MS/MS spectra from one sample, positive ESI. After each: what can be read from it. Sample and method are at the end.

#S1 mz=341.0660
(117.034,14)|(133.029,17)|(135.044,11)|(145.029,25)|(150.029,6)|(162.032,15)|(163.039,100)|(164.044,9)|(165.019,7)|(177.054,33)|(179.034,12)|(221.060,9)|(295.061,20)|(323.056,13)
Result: C18H13O7+; most likely C18H12O7 as [M+H]+. No structure assigned. Confidence 0.82. Retention 277 s.
Annotated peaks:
323.056 C18H11O6+
295.061 C17H11O5+
221.060 C15H9O2+
179.034 C9H7O4+
177.054 C10H9O3+
165.019 C8H5O4+
163.039 C9H7O3+
162.032 C9H6O3+•
145.029 C9H5O2+
135.044 C8H7O2+
133.029 C8H5O2+
117.034 C8H5O+

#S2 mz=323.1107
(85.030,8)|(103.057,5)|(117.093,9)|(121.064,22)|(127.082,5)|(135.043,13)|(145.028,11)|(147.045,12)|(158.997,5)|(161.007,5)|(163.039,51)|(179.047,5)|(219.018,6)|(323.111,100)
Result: [M+Na]+ of C14H20O7; a weak lead is Salidroside, OCC1OC(OCCc2ccc(O)cc2)C(O)C(O)C1O or something close to it. This ion alone may not settle the call. Confidence 0.70. Retention 69 s.
Annotated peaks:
323.111 C14H20NaO7+ (precursor)
163.039 C9H7O3+
147.045 C9H7O2+
145.028 C9H5O2+
135.043 C6H8NaO2+
121.064 C8H9O+

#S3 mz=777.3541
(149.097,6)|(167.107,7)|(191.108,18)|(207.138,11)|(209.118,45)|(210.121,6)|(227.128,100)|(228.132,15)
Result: Best ion formula, uncertain: C36H57O18+. Confidence 0.73. Retention 192 s.
Annotated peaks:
227.128 C12H19O4+
209.118 C12H17O3+
207.138 C13H19O2+
191.108 C12H15O2+
167.107 C10H15O2+
149.097 C10H13O+
Ranked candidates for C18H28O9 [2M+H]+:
12:4+3O fatty acyl hexoside, O=C(O)CC1CCC(=O)C1CC=CCCOC1OC(CO)C(O)C(O)C1O, p=0.30
CC=CC(CC1C(=O)CCC1CC(=O)O)OC1OC(CO)C(O)C(O)C1O, p=0.08
something else, p=0.62

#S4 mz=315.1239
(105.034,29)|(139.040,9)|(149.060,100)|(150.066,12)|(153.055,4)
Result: [M+H]+ of C18H18O5; probably Diethylene glycol dibenzoate, O=C(OCCOCCOC(=O)c1ccccc1)c1ccccc1 or a near isomer. Confidence 0.89. Retention 88 s.
Annotated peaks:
153.055 C8H9O3+
149.060 C9H9O2+
139.040 C7H7O3+
105.034 C7H5O+
Ranked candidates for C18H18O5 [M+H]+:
Diethylene glycol dibenzoate, O=C(OCCOCCOC(=O)c1ccccc1)c1ccccc1, p=0.42
something else, p=0.58

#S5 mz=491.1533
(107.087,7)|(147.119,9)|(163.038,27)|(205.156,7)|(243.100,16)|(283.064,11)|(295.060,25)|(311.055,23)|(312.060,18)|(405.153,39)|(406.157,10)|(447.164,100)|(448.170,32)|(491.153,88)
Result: Best ion formula, uncertain: C22H28NaO11+. Confidence 0.78. Retention 292 s.
Annotated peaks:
491.153 C22H28NaO11+ (precursor)
447.164 C21H28NaO9+
405.153 C19H26NaO8+
312.060 C15H13NaO6+•
311.055 C15H12NaO6+
295.060 C15H12NaO5+
283.064 C7H16NaO10+
243.100 C13H16NaO3+
205.156 C12H22NaO+
163.038 C7H8NaO3+

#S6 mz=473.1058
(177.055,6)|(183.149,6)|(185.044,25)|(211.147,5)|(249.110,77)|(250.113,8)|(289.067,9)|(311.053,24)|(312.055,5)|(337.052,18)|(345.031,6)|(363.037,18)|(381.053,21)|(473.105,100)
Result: Best ion formula, uncertain: C21H22NaO11+. This scan alone may not settle the call. Retention 199 s.

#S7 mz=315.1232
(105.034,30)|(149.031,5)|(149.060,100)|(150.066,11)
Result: [M+H]+ of C18H18O5; probably Diethylene glycol dibenzoate, O=C(OCCOCCOC(=O)c1ccccc1)c1ccccc1 or a near isomer. Confidence 0.89. Retention 103 s.
Annotated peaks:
149.060 C9H9O2+
105.034 C7H5O+
Ranked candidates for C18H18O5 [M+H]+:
Diethylene glycol dibenzoate, O=C(OCCOCCOC(=O)c1ccccc1)c1ccccc1, p=0.42
something else, p=0.58

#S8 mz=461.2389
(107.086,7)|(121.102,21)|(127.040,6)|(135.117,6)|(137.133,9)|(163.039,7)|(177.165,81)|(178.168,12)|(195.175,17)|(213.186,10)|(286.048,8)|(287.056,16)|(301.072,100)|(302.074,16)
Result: C22H37O10+; most likely C22H36O10 as [M+H]+. No structure assigned. Some main peaks are unassigned, so the spectrum may be mixed. Retention 253 s.

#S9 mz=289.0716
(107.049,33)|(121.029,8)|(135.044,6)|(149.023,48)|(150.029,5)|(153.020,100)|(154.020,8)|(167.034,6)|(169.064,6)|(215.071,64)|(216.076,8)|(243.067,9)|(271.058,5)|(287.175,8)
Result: Best ion formula, uncertain: C15H13O6+. This scan alone may not settle the call. Retention 182 s.

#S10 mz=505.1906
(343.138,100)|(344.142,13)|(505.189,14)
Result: Best ion formula, uncertain: C20H34NaO13+. Confidence 0.67. Retention 152 s.
Annotated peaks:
505.189 C20H34NaO13+ (precursor)
343.138 C14H24NaO8+

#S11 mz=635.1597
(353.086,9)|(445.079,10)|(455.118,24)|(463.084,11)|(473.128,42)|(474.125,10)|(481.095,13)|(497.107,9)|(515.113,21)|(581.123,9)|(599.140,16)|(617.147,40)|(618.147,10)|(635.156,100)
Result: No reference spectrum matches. Formula candidates: C40H24N2NaO5+ (96% of fragment height); C24H31N2O18+ (96% of fragment height). Neutral losses: 2 H2O to 599.140. Retention 175 s.

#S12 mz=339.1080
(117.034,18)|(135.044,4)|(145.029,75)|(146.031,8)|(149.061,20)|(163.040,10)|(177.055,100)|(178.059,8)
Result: [M+H-H2O]+ of C16H20O9; a weak lead is HY-N2723, COc1cc(C=CC(=O)OCC2OC(O)C(O)C(O)C2O)ccc1O or something close to it. Class: Cinnamic acids and derivatives. Confidence 0.51. Retention 250 s.
Annotated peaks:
177.055 C10H9O3+
163.040 C9H7O3+
149.061 C9H9O2+
145.029 C9H5O2+
135.044 C8H7O2+
117.034 C8H5O+
Ranked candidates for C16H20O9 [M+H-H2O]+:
HY-N2723, COc1cc(C=CC(=O)OCC2OC(O)C(O)C(O)C2O)ccc1O, p=0.19
Feruloyl Hexoside, COc1cc(C=CC(=O)OC2OC(CO)C(O)C(O)C2O)ccc1O, p=0.14
something else, p=0.67

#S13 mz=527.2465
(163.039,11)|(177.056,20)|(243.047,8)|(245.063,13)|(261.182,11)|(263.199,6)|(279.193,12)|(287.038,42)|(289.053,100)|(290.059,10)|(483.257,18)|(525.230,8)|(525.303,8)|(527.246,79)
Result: C24H40NaO11+; most likely C24H40O11 as [M+Na]+. No structure assigned. Confidence 0.84. Retention 267 s.
Annotated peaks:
527.246 C24H40NaO11+ (precursor)
483.257 C23H40NaO9+
289.053 C9H14NaO9+
287.038 C9H12NaO9+
279.193 C15H28NaO3+
263.199 C15H28NaO2+
261.182 C15H26NaO2+
177.056 C10H9O3+

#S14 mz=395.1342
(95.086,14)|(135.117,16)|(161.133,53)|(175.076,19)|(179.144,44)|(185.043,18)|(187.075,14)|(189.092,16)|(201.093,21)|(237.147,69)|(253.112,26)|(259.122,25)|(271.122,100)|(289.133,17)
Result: The ion is C19H23O9+. This scan alone may not settle the call. Retention 271 s.

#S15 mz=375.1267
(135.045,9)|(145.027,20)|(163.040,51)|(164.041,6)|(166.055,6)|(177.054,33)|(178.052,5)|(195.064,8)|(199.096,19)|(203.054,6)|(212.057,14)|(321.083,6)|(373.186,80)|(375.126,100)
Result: C14H24NaO10+; most likely C14H24O10 as [M+Na]+. No structure assigned. This scan alone may not settle the call. Confidence 0.76. Retention 178 s.
Annotated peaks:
375.126 C14H24NaO10+ (precursor)
203.054 C6H12NaO6+
199.096 C8H16NaO4+
195.064 C8H12NaO4+
177.054 C8H10NaO3+
163.040 C9H7O3+
135.045 C8H7O2+

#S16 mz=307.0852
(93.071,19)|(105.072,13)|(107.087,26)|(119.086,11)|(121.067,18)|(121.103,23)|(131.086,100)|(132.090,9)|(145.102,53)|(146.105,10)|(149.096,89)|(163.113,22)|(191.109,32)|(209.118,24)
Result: Best ion formula, uncertain: C12H19O7S+. Confidence 0.55. Retention 156 s.
Annotated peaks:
209.118 C12H17O3+
163.113 C11H15O+
149.096 C10H13O+
145.102 C11H13+
131.086 C10H11+
119.086 C9H11+
107.087 C8H11+
93.071 C7H9+
Ranked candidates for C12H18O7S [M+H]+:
Sulfo jasmonate, O=C(O)CC1CCC(=O)C1CC=CCCOS(=O)(=O)O, p=0.23
CC(C=CCC1C(=O)CCC1CC(=O)O)OS(=O)(=O)O, p=0.06
something else, p=0.71

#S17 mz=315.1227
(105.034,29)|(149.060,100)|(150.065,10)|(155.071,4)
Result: [M+H]+ of C18H18O5; probably Diethylene glycol dibenzoate, O=C(OCCOCCOC(=O)c1ccccc1)c1ccccc1 or a near isomer. Confidence 0.89. Retention 98 s.
Annotated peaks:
155.071 C8H11O3+
149.060 C9H9O2+
105.034 C7H5O+
Ranked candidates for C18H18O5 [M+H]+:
Diethylene glycol dibenzoate, O=C(OCCOCCOC(=O)c1ccccc1)c1ccccc1, p=0.42
something else, p=0.58

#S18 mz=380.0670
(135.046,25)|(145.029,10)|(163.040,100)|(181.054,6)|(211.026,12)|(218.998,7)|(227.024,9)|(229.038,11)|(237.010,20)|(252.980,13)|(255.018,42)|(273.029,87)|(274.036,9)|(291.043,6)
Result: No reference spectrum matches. Formula: undetermined. Retention 125 s.

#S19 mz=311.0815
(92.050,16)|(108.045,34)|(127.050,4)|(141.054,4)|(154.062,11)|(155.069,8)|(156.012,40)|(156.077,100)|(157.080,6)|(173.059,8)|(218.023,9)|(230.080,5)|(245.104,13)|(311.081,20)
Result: Likely Sulfadimethoxine, COc1cc(NS(=O)(=O)c2ccc(N)cc2)nc(OC)n1 (C12H14N4O4S, [M+H]+). Class: Benzene and substituted derivatives. Confidence 0.79. Retention 262 s.
Annotated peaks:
311.081 C12H15N4O4S+ (precursor)
245.104 C12H13N4O2+
218.023 C6H8N3O4S+
156.077 C6H10N3O2+
156.012 C6H6NO2S+
154.062 C6H8N3O2+
127.050 C5H7N2O2+
108.045 C6H6NO+
92.050 C6H6N+
Ranked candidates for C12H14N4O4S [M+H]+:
Sulfadimethoxine, COc1cc(NS(=O)(=O)c2ccc(N)cc2)nc(OC)n1, p=0.79
sulphamoprine, COc1cc(OC)nc(NS(=O)(=O)c2ccc(N)cc2)n1, p=0.09
Sulfadoxine, COc1ncnc(NS(=O)(=O)c2ccc(N)cc2)c1OC, p=0.05
something else, p=0.07

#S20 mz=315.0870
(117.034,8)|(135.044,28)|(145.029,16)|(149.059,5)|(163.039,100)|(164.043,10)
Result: C17H15O6+; most likely C17H14O6 as [M+H]+. No structure assigned. Confidence 0.82. Retention 291 s.
Annotated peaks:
163.039 C9H7O3+
145.029 C9H5O2+
135.044 C8H7O2+
117.034 C8H5O+
Ranked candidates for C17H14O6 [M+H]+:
3,4-Dihydroxycinnamoyl-(Z)-2-(3,4-dihydroxyphenyl)ethenol, O=C(C=Cc1ccc(O)c(O)c1)OC=Cc1ccc(O)c(O)c1, p=0.27
O=C(C=Cc1ccc(O)c(O)c1)Cc1ccc(O)cc1C(=O)O, p=0.06
O=C(C=Cc1ccc(O)c(O)c1)OC=Cc1cc(O)cc(O)c1, p=0.04
something else, p=0.63

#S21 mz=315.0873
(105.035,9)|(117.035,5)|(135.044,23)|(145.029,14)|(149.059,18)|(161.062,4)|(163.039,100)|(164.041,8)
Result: C17H15O6+; most likely C17H14O6 as [M+H]+. No structure assigned. Confidence 0.82. Retention 293 s.
Annotated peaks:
163.039 C9H7O3+
145.029 C9H5O2+
135.044 C8H7O2+
117.035 C8H5O+
105.035 C7H5O+
Ranked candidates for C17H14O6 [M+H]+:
3,4-Dihydroxycinnamoyl-(Z)-2-(3,4-dihydroxyphenyl)ethenol, O=C(C=Cc1ccc(O)c(O)c1)OC=Cc1ccc(O)c(O)c1, p=0.27
O=C(C=Cc1ccc(O)c(O)c1)Cc1ccc(O)cc1C(=O)O, p=0.06
O=C(C=Cc1ccc(O)c(O)c1)OC=Cc1cc(O)cc(O)c1, p=0.04
something else, p=0.63

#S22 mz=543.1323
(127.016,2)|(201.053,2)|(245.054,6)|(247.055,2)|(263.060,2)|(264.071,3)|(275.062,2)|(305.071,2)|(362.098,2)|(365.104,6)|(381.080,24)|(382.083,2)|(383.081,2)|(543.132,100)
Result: C21H28NaO15+; most likely C21H28O15 as [M+Na]+. No structure assigned. This scan alone may not settle the call. Confidence 0.84. Retention 18 s.
Annotated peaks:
543.132 C21H28NaO15+ (precursor)
383.081 C11H20NaO13+
381.080 C15H18NaO10+
275.062 C7H15O11+
201.053 C10H10NaO3+
127.016 C7H4NaO+

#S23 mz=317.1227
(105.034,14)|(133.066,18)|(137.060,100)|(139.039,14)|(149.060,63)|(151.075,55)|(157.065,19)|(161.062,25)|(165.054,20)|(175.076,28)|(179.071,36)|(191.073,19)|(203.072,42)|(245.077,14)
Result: [M+H]+ of C14H20O8; a weak lead is Hydroxytyrosol 1-O-glucoside, OCC1OC(OCCc2ccc(O)c(O)c2)C(O)C(O)C1O or something close to it. Confidence 0.56. Retention 45 s.
Annotated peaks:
203.072 C12H11O3+
179.071 C10H11O3+
175.076 C11H11O2+
157.065 C11H9O+
151.075 C9H11O2+
149.060 C9H9O2+
139.039 C7H7O3+
137.060 C8H9O2+
133.066 C9H9O+
105.034 C7H5O+
Ranked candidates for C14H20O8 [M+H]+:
Hydroxytyrosol 1-O-glucoside, OCC1OC(OCCc2ccc(O)c(O)c2)C(O)C(O)C1O, p=0.11
something else, p=0.89

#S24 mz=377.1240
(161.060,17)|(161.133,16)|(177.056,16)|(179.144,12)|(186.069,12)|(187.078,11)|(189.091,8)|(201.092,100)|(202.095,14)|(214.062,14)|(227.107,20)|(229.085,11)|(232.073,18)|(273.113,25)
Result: C19H21O8+; most likely C19H20O8 as [M+H]+. No structure assigned. Confidence 0.77. Retention 270 s.
Annotated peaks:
273.113 C16H17O4+
232.073 C13H12O4+•
227.107 C15H15O2+
214.062 C13H10O3+•
201.092 C13H13O2+
189.091 C12H13O2+
186.069 C12H10O2+•
177.056 C10H9O3+
161.133 C12H17+
161.060 C10H9O2+

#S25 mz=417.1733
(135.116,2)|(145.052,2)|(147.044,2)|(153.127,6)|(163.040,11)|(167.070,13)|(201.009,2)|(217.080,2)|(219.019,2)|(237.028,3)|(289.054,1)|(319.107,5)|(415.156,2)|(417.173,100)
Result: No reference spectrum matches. Formula: undetermined. Retention 212 s.

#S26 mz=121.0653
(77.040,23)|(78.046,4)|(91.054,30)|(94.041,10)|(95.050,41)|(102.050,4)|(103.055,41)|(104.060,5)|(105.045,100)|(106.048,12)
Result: The ion is C8H9O+. Confidence 1.00. Retention 22 s.
Annotated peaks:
103.055 C8H7+
95.050 C6H7O+
91.054 C7H7+
77.040 C6H5+

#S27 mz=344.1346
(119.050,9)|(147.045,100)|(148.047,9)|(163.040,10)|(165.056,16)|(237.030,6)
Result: [M+NH4]+ of C15H18O8; a weak lead is Coumaroyl Hexoside, O=C(C=Cc1ccc(O)cc1)OC1OC(CO)C(O)C(O)C1O or something close to it. Confidence 0.55. Retention 119 s.
Annotated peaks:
165.056 C9H9O3+
163.040 C9H7O3+
147.045 C9H7O2+
119.050 C8H7O+
Ranked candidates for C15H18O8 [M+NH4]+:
Coumaroyl Hexoside, O=C(C=Cc1ccc(O)cc1)OC1OC(CO)C(O)C(O)C1O, p=0.55
O=C(C=Cc1ccccc1O)OC1OC(CO)C(O)C(O)C1O, p=0.05
O=C(C=Cc1ccc(O)cc1)OCC1OC(O)C(O)C(O)C1O, p=0.04
O=C(O)C=Cc1ccc(OC2OC(CO)C(O)C(O)C2O)cc1, p=0.04
something else, p=0.32

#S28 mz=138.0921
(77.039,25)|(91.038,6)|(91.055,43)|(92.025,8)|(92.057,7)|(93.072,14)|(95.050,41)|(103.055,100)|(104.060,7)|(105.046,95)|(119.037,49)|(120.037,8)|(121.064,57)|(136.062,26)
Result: The ion is C8H12NO+. This ion alone may not settle the call. Retention 24 s.

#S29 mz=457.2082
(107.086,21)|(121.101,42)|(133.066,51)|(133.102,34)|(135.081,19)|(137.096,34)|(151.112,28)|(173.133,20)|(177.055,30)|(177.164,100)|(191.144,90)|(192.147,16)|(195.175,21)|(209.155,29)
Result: C22H33O10+; most likely C22H32O10 as [M+H]+. No structure assigned. Confidence 0.73. Retention 256 s.
Annotated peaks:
209.155 C13H21O2+
195.175 C13H23O+
191.144 C13H19O+
177.164 C13H21+
177.055 C10H9O3+
173.133 C13H17+
151.112 C10H15O+
137.096 C9H13O+
135.081 C9H11O+
133.102 C10H13+
133.066 C9H9O+
121.101 C9H13+
107.086 C8H11+
Ranked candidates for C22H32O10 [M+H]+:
CC1=CC(=O)CC(C)(C)C1C=CC(C)OC1OC(COC(=O)CC(=O)O)C(O)C(O)C1O (in silico), p=0.17
something else, p=0.83

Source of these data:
Source given for the study: food metagenome
Acquired on: maXis
Method: dilution 1x
Material: thyme
Study: GFOP - subsets - Qemistree
